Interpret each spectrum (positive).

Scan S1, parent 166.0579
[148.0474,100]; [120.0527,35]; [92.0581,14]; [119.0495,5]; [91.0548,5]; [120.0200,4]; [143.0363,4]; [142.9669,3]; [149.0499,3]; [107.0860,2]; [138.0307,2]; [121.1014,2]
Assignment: Losses from the precursor: H2O to 148.0474, CH2O2 to 120.0527, C2H2O3 to 92.0581. By mass alone: 91.0548 C7H7+. No formula scored well. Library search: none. CE 27.5.

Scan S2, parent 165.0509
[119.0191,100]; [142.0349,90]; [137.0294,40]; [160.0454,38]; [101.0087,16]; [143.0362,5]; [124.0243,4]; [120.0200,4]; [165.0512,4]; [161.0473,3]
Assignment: Probably not a sample metabolite as such: magnesium adduct ion, MgC6H9N2O2+. CE 27.5.

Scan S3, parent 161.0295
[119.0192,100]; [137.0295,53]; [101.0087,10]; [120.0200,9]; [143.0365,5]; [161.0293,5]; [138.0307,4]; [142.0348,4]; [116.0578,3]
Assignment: Probably not a sample metabolite as such: magnesium adduct ion, MgC4H9O5+. CE 27.5.

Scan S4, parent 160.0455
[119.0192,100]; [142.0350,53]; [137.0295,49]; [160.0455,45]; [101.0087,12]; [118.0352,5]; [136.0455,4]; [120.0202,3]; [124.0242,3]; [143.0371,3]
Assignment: Probably not a sample metabolite as such: magnesium adduct ion, MgC4H10NO4+. CE 27.5.

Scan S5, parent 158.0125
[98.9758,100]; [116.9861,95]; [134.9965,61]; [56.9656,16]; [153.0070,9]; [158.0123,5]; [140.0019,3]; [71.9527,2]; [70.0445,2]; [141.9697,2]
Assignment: Probably not a sample metabolite as such: calcium adduct ion, CaC4H8NO3+. CE 27.5.

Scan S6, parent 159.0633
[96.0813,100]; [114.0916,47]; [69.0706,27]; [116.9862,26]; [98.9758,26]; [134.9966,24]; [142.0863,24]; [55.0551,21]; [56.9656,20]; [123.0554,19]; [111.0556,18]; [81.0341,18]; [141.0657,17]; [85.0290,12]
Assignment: By mass alone: 111.0556 C5H7N2O+, 85.0290 C4H5O2+. No formula scored well. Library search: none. CE 27.5.

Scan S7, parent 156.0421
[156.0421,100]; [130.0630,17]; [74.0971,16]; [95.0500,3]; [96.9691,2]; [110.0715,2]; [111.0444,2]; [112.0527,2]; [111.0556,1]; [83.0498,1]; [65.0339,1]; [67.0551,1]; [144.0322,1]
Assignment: Losses from the precursor: C3H9N to 96.9691. By mass alone: 111.0444 C6H7O2+. No formula scored well. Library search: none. CE 27.5.

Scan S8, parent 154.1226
[154.1226,100] [C9H16NO+ (precursor)]; [72.9379,14]; [131.9744,10]; [113.9640,9]; [95.0860,9] [C7H11+ (loss of C2H5NO)]; [86.0607,9] [C4H8NO+ (loss of C5H8)]; [93.0704,8] [C7H9+ (loss of C2H7NO)]; [121.1014,6]; [81.0706,5] [C6H9+ (loss of C3H7NO)]; [60.0452,4] [C2H6NO+ (loss of C7H10)]; [67.0551,4] [C5H7+ (loss of C4H9NO)]; [90.9482,4]; [126.0915,4] [C7H12NO+ (loss of C2H4)]; [109.1016,2] [C8H13+ (loss of CH3NO)]
Assignment: The ion is C9H16NO+. CE 27.5.

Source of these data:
Source given for the study: Michelia maudiae
Mass spectrometer: Q Exactive
Dataset: Reference metabolome of Michelia maudiae, several tissues, redundant spectra removed
